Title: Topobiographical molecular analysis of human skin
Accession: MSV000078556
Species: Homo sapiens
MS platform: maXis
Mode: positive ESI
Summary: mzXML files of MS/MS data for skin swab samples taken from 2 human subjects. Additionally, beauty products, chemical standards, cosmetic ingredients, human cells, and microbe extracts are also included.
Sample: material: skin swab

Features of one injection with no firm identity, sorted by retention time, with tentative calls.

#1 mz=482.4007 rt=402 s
133.0840/152 177.1104/161 183.2078/55(C13H27+) 221.1372/79 283.1740/530(C12H27O7+) 284.1772/86 465.3770/999(C25H53O7+) 466.3782/193 467.3817/50 482.4035/258(C25H56NO7+ precursor).
Identity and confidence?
Ion C25H56NO7+, likely [M+NH4]+ of C25H52O7; structure open. Estimated probability 0.87.
Chance of each structure for C25H52O7 [M+NH4]+: CCCCCCCCCCCCCOCCOCCOCCOCCOCCOCCO: 33%; CC(C)CCCCCCCCCCOCCOCCOCCOCCOCCOCCO: 15%; none of these: 52%

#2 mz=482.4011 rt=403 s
133.0850/334 177.1102/151 183.2089/52(C13H27+) 221.1367/94 271.2619/65 283.1737/573(C12H27O7+) 284.1765/114 465.3779/999(C25H53O7+) 466.3790/312 482.4041/392(C25H56NO7+ precursor).
Annotation?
Ion C25H56NO7+, likely [M+NH4]+ of C25H52O7; structure open. Likely class: Organooxygen compounds. Estimated probability 0.87.
Chance of each structure for C25H52O7 [M+NH4]+: CCCCCCCCCCCCCOCCOCCOCCOCCOCCOCCO: 33%; CC(C)CCCCCCCCCCOCCOCCOCCOCCOCCOCCO: 15%; none of these: 52%

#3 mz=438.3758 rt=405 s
133.0861/223 177.1105/201 183.2100/90(C13H27+) 221.1371/140 239.1477/999(C10H23O6+) 240.1497/103 340.2043/62 421.3515/845(C23H49O6+) 422.3524/258 423.3578/72.
What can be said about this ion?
Tentative composition C23H52NO6+. Estimated probability 0.53.
Chance of each structure for C23H48O6 [M+NH4]+: 2-[2-[2-[2-(2-tridecoxyethoxy)ethoxy]ethoxy]ethoxy]ethanol, CCCCCCCCCCCCCOCCOCCOCCOCCOCCO: 22%; none of these: 78%

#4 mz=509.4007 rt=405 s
133.0844/625 177.1122/225 183.2085/213(C13H27+) 239.1483/228(C10H23O6+) 283.1733/141(C12H27O7+) 315.2890/232(C19H39O3+) 327.2002/999(C14H31O8+) 328.2025/347 507.3155/132 509.4070/623(C27H57O8+ precursor).
Best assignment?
Ion C27H57O8+, likely [M+H]+ of C27H56O8; structure open. A better scan would help confirm this. Estimated probability 0.82.
Chance of each structure for C27H56O8 [M+H]+: CCCCCCCCCCCCCOCCOCCOCCOCCOCCOCCOCCO: 22%; CC(C)CCCCCCCCCCOCCOCCOCCOCCOCCOCCOCCO: 9%; none of these: 69%

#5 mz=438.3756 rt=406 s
133.0844/204 177.1115/123 195.1217/43(C8H19O5+) 239.1484/999(C10H23O6+) 240.1511/85 271.2607/54 421.3511/910(C23H49O6+) 422.3545/220 423.3544/41 438.3742/78(C23H52NO6+ precursor).
What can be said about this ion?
Tentative composition C23H52NO6+. Estimated probability 0.53.
Chance of each structure for C23H48O6 [M+NH4]+: 2-[2-[2-[2-(2-tridecoxyethoxy)ethoxy]ethoxy]ethoxy]ethanol, CCCCCCCCCCCCCOCCOCCOCCOCCOCCO: 23%; none of these: 77%

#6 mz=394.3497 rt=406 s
107.0680/38 133.0850/321 151.0956/67(C6H15O4+) 177.1106/124 195.1214/999(C8H19O5+) 196.1256/102 197.1258/45 377.3259/718(C21H45O5+) 378.3281/194 379.3322/41.
Which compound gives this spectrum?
Tentative composition C21H48NO5+. Estimated probability 0.85.
Chance of each structure for C21H44O5 [M+NH4]+: 2-[2-[2-(2-tridecoxyethoxy)ethoxy]ethoxy]ethanol, CCCCCCCCCCCCCOCCOCCOCCOCCO: 11%; none of these: 89%

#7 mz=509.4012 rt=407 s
133.0857/315 177.1118/234 221.1398/111 239.1430/128 265.1727/121 271.2607/164(C17H35O2+) 283.1757/96(C12H27O7+) 327.2005/999(C14H31O8+) 328.2064/115 509.4008/557(C27H57O8+ precursor).
What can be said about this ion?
Ion C27H57O8+, likely [M+H]+ of C27H56O8; structure open. A better scan would help confirm this. Estimated probability 0.82.
Chance of each structure for C27H56O8 [M+H]+: CCCCCCCCCCCCCOCCOCCOCCOCCOCCOCCOCCO: 22%; CC(C)CCCCCCCCCCOCCOCCOCCOCCOCCOCCOCCO: 9%; none of these: 69%

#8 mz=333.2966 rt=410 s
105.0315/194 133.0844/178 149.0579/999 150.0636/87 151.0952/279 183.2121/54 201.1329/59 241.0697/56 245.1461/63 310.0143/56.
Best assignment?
Tentative composition C19H41O4+. A better scan would help confirm this. Much of the strong signal is not assigned to this ion.

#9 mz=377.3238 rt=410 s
127.1464/142(C9H19+) 133.0840/552 151.0972/95(C6H15O4+) 177.0934/62 195.1217/999(C8H19O5+) 196.1243/95 208.1433/65 348.7133/72 351.1828/67 377.3201/345(C21H45O5+ precursor).
What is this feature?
Ion C21H45O5+, likely [M+H]+ of C21H44O5; structure open. A better scan would help confirm this. Estimated probability 0.78.
Chance of each structure for C21H44O5 [M+H]+: 2-[2-[2-(2-tridecoxyethoxy)ethoxy]ethoxy]ethanol, CCCCCCCCCCCCCOCCOCCOCCOCCO: 28%; 2-[2-[2-(2-tridecan-6-yloxyethoxy)ethoxy]ethoxy]ethanol, CCCCCCCC(CCCCC)OCCOCCOCCOCCO: 3%; none of these: 69%

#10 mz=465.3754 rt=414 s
133.0849/581 134.0850/108 177.1113/305 183.2098/223(C13H27+) 195.1230/92(C8H19O5+) 221.1392/100 227.2343/89(C15H31O+) 283.1725/999(C12H27O7+) 421.3582/87 465.3798/429(C25H53O7+ precursor).
Which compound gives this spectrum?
Ion C25H53O7+, likely [M+H]+ of C25H52O7; structure open. Estimated probability 0.89.
Chance of each structure for C25H52O7 [M+H]+: CCCCCCCCCCCCCOCCOCCOCCOCCOCCOCCO: 21%; CC(C)CCCCCCCCCCOCCOCCOCCOCCOCCOCCO: 12%; none of these: 67%

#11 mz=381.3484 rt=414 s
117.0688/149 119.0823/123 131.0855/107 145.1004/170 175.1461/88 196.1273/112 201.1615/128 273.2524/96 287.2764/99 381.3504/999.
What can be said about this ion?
Tentative composition C28H45+. A better scan would help confirm this.

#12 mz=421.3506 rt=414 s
133.0852/652 151.0943/234(C6H15O4+) 177.1098/435 239.1483/999(C10H23O6+) 240.1496/256 271.2626/101(C17H35O2+) 272.2613/136 315.2910/110(C19H39O3+) 377.3190/136 421.3514/532(C23H49O6+ precursor).
Best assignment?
Ion C23H49O6+, likely [M+H]+ of C23H48O6; structure open. Estimated probability 0.73.
Chance of each structure for C23H48O6 [M+H]+: 2-[2-[2-[2-(2-tridecoxyethoxy)ethoxy]ethoxy]ethoxy]ethanol, CCCCCCCCCCCCCOCCOCCOCCOCCOCCO: 20%; CC(C)CCCCCCCCCCOCCOCCOCCOCCOCCO: 6%; none of these: 74%

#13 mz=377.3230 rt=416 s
107.0663/92 133.0846/405 141.1592/67 151.0937/157 177.1114/146 183.2093/97(C13H27+) 195.1216/999(C8H19O5+) 196.1249/232 375.1667/70 377.3229/348(C21H45O5+ precursor).
Identity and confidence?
Ion C21H45O5+, likely [M+H]+ of C21H44O5; structure open. A better scan would help confirm this. Estimated probability 0.72.
Chance of each structure for C21H44O5 [M+H]+: 2-[2-[2-(2-tridecoxyethoxy)ethoxy]ethoxy]ethanol, CCCCCCCCCCCCCOCCOCCOCCOCCO: 27%; 2-[2-[2-(2-tridecan-6-yloxyethoxy)ethoxy]ethoxy]ethanol, CCCCCCCC(CCCCC)OCCOCCOCCOCCO: 7%; 2-[2-[2-(2-tridecan-7-yloxyethoxy)ethoxy]ethoxy]ethanol, CCCCCCC(CCCCCC)OCCOCCOCCOCCO: 6%; 2-[2-[2-(2-tridecan-5-yloxyethoxy)ethoxy]ethoxy]ethanol, CCCCCCCCC(CCCC)OCCOCCOCCOCCO: 6%; none of these: 54%

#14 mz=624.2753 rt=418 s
105.0324/354(C7H5O+) 163.0743/999(C10H11O2+) 164.0778/107 221.1160/184(C13H17O3+) 337.1026/78 369.1304/64(C21H21O6+) 370.1293/46(C20H20NO6+) 427.1767/47 428.1912/44(C20H30NO9+) 621.4424/42.
Which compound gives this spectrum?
Ion C34H42NO10+, likely [M+NH4]+ of C34H38O10; structure open. A better scan would help confirm this. Estimated probability 0.85.

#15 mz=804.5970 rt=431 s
133.0809/30 177.1103/20(C8H17O4+) 305.1677/11 365.1333/13 396.3371/16 529.4846/12 787.5784/94(C40H83O14+) 788.5724/34(C39H82NO14+) 789.5927/12 804.6039/999(C40H86NO14+ precursor).
Annotation?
Tentative composition C40H86NO14+. A better scan would help confirm this. Estimated probability 0.89.

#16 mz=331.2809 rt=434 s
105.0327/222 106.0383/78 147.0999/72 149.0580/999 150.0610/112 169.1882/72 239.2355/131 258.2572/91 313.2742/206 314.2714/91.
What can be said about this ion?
Ion C19H39O4+, likely [M+H]+ of C19H38O4; structure open. Much of the strong signal is not assigned to this ion.

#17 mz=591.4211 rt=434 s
157.0995/27 159.1139/22 411.3612/999(C29H47O+) 412.3643/292 413.3676/70 429.3715/120(C29H49O2+) 430.3760/31 431.3821/22 591.4227/100(C35H59O7+ precursor).
Identity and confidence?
Tentatively CCC(CCC(C)C1CCC2C3C(=O)C=C4CC(OC5OC(CO)C(O)C(O)C5O)CCC4(C)C3CCC12C)C(C)C or a related isomer (C35H58O7, [M+H]+). Estimated probability 0.60.
Chance of each structure for C35H58O7 [M+H]+: CCC(CCC(C)C1CCC2C3C(=O)C=C4CC(OC5OC(CO)C(O)C(O)C5O)CCC4(C)C3CCC12C)C(C)C: 60%; none of these: 40%

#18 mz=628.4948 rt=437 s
133.0846/44(C6H13O3+) 177.1108/37(C8H17O4+) 221.1360/33(C10H21O5+) 265.1634/23(C12H25O6+) 285.2781/44(C18H37O2+) 329.3041/23(C20H41O3+) 415.2507/49(C18H39O10+) 611.4703/348(C32H67O10+) 612.4740/143 628.4983/999(C32H70NO10+ precursor).
Annotation?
Tentatively CCCCCCCCCCCCCCOCCOCCOCCOCCOCCOCCOCCOCCOCCO or a related isomer (C32H66O10, [M+NH4]+). Likely class: Organooxygen compounds. Estimated probability 0.52.
Chance of each structure for C32H66O10 [M+NH4]+: CCCCCCCCCCCCCCOCCOCCOCCOCCOCCOCCOCCOCCOCCO: 52%; none of these: 48%

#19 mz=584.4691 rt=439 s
133.0843/76(C6H13O3+) 177.1107/110(C8H17O4+) 221.1370/70(C10H21O5+) 285.2777/86(C18H37O2+) 329.3034/56 371.2269/84(C16H35O9+) 567.4454/663(C30H63O9+) 568.4492/256 581.3650/79 584.4719/999(C30H66NO9+ precursor).
What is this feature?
Tentatively CCCCCCCCCCCCCCOCCOCCOCCOCCOCCOCCOCCOCCO or a related isomer (C30H62O9, [M+NH4]+). Likely class: Organooxygen compounds. Estimated probability 0.51.
Chance of each structure for C30H62O9 [M+NH4]+: CCCCCCCCCCCCCCOCCOCCOCCOCCOCCOCCOCCOCCO: 51%; none of these: 49%

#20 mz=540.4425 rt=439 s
133.0848/168 177.1105/153 197.2258/44(C14H29+) 285.2761/150(C18H37O2+) 327.2004/187(C14H31O8+) 329.3030/91 523.4188/999(C28H59O8+) 524.4208/288 525.4259/73 540.4453/648(C28H62NO8+ precursor).
What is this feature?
Tentatively CCCCCCCCCCCCCCOCCOCCOCCOCCOCCOCCOCCO or a related isomer (C28H58O8, [M+NH4]+). Estimated probability 0.65.
Chance of each structure for C28H58O8 [M+NH4]+: CCCCCCCCCCCCCCOCCOCCOCCOCCOCCOCCOCCO: 65%; none of these: 35%

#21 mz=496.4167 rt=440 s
133.0851/169 177.1108/113 221.1359/53 283.1743/198(C12H27O7+) 285.2772/108 329.3034/62 479.3923/999(C26H55O7+) 480.3948/287 481.3971/76 496.4187/242(C26H58NO7+ precursor).
What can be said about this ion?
Tentatively 3,6,9,12,15,18-Hexaoxadotriacontan-1-ol, CCCCCCCCCCCCCCOCCOCCOCCOCCOCCOCCO or a related isomer (C26H54O7, [M+NH4]+). Estimated probability 0.66.
Chance of each structure for C26H54O7 [M+NH4]+: 3,6,9,12,15,18-Hexaoxadotriacontan-1-ol, CCCCCCCCCCCCCCOCCOCCOCCOCCOCCOCCO: 66%; none of these: 34%

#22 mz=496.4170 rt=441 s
133.0854/107 177.1111/110 221.1373/40 283.1747/200(C12H27O7+) 285.2770/116 329.3050/51 479.3931/999(C26H55O7+) 480.3967/309 481.3986/44 496.4193/261(C26H58NO7+ precursor).
Identity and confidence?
Tentatively 3,6,9,12,15,18-Hexaoxadotriacontan-1-ol, CCCCCCCCCCCCCCOCCOCCOCCOCCOCCOCCO or a related isomer (C26H54O7, [M+NH4]+). Estimated probability 0.66.
Chance of each structure for C26H54O7 [M+NH4]+: 3,6,9,12,15,18-Hexaoxadotriacontan-1-ol, CCCCCCCCCCCCCCOCCOCCOCCOCCOCCOCCO: 66%; none of these: 34%

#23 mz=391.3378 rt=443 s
113.1302/91(C8H17+) 133.0851/441 141.1633/86(C10H21+) 151.0980/105 152.0603/95 177.1096/295 195.1211/999(C8H19O5+) 196.1278/151 251.0444/314 391.3409/339(C22H47O5+ precursor).
Annotation?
Tentatively 2-[2-[2-(2-tetradecoxyethoxy)ethoxy]ethoxy]ethanol, CCCCCCCCCCCCCCOCCOCCOCCOCCO or a related isomer (C22H46O5, [M+H]+). Estimated probability 0.51.
Chance of each structure for C22H46O5 [M+H]+: 2-[2-[2-(2-tetradecoxyethoxy)ethoxy]ethoxy]ethanol, CCCCCCCCCCCCCCOCCOCCOCCOCCO: 43%; none of these: 57%

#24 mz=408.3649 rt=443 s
133.0855/118 177.1114/46 195.1219/337(C8H19O5+) 196.1257/38 251.0449/74 285.2760/57 347.3136/41(C20H43O4+) 391.3412/999(C22H47O5+) 392.3429/275 393.3463/30.
Annotation?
Tentatively 2-[2-[2-(2-tetradecoxyethoxy)ethoxy]ethoxy]ethanol, CCCCCCCCCCCCCCOCCOCCOCCOCCO or a related isomer (C22H46O5, [M+NH4]+). Likely class: Organooxygen compounds. Estimated probability 0.61.
Chance of each structure for C22H46O5 [M+NH4]+: 2-[2-[2-(2-tetradecoxyethoxy)ethoxy]ethoxy]ethanol, CCCCCCCCCCCCCCOCCOCCOCCOCCO: 61%; none of these: 39%

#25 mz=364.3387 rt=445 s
111.1142/54 133.0834/311 141.1641/104(C10H21+) 151.0954/999(C6H15O4+) 197.2236/71(C14H29+) 241.2491/77 243.1010/85 285.2743/87(C18H37O2+) 347.3131/563(C20H43O4+) 348.3156/193.
What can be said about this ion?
Ion C20H46NO4+, likely [M+NH4]+ of C20H42O4; structure open. A better scan would help confirm this. Estimated probability 0.80.
Chance of each structure for C20H42O4 [M+NH4]+: 2-[2-(2-tetradecoxyethoxy)ethoxy]ethanol, CCCCCCCCCCCCCCOCCOCCOCCO: 36%; CC(C)CCCCCCCCCCCOCCOCCOCCO (in silico): 3%; none of these: 61%

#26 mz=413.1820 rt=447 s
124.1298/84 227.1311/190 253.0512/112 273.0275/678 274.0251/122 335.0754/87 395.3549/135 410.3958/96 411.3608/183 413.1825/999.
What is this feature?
Tentative composition C22H31NaO4P+. A better scan would help confirm this.

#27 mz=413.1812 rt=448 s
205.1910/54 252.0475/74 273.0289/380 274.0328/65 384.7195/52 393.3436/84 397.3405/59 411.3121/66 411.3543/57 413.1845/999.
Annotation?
Tentative composition C22H31NaO4P+. A better scan would help confirm this.

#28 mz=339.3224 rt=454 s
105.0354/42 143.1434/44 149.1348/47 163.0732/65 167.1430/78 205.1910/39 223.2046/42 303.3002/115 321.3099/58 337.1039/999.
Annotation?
Tentative composition C22H43O2+. A better scan would help confirm this. Much of the strong signal is not assigned to this ion.

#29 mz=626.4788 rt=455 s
265.1626/51(C12H25O6+) 283.2607/823(C18H35O2+) 284.2646/183 299.2975/60 545.4005/999(C30H57O8+) 546.4048/245 547.4086/94 609.4564/166(C32H65O10+) 610.4525/134(C31H64NO10+) 626.4849/433(C32H68NO10+ precursor).
Identity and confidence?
Tentatively CCCCCCCCCCCCCCCC(=O)OCCOCCOCCOCCOCCOCCOCCOCCO or a related isomer (C32H64O10, [M+NH4]+). A better scan would help confirm this. Estimated probability 0.62.
Chance of each structure for C32H64O10 [M+NH4]+: CCCCCCCCCCCCCCCC(=O)OCCOCCOCCOCCOCCOCCOCCOCCO: 62%; none of these: 38%

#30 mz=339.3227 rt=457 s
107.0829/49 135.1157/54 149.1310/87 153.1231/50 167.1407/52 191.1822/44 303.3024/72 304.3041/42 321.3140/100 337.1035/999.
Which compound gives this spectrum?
Tentative composition C22H43O2+. A better scan would help confirm this. Much of the strong signal is not assigned to this ion.

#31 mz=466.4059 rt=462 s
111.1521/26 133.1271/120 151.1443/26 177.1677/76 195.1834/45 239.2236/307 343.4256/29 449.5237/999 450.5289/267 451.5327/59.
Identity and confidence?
Tentative composition C25H56NO6+. A better scan would help confirm this. Much of the strong signal is not assigned to this ion.

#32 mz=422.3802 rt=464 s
133.0851/118 151.0987/125 195.1221/649(C8H19O5+) 196.1229/103 251.0449/84 339.2806/150 340.2843/146 405.3557/999(C23H49O5+) 406.3564/268 407.3553/92.
What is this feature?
Tentative composition C23H52NO5+. A better scan would help confirm this. Estimated probability 0.73.
Chance of each structure for C23H48O5 [M+NH4]+: 2-[2-[2-(2-pentadecoxyethoxy)ethoxy]ethoxy]ethanol, CCCCCCCCCCCCCCCOCCOCCOCCOCCO: 27%; none of these: 73%

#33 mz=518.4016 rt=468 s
227.1262/999(C12H19O4+) 228.1276/147 243.1212/140(C12H19O5+) 245.1375/687(C12H21O5+) 313.2719/951(C19H37O3+) 314.2735/169 481.3498/295 482.3530/223 483.3648/400(C28H51O6+) 484.3748/186.
Best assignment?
Tentative composition C28H56NO7+.

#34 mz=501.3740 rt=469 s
171.1022/131(C9H15O3+) 227.1273/941(C12H19O4+) 245.1366/996(C12H21O5+) 313.2721/999(C19H37O3+) 314.2732/224 467.3762/125 481.3497/305 482.3544/171 483.3678/877(C28H51O6+) 484.3739/131.
What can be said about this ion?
Tentative composition C28H53O7+.
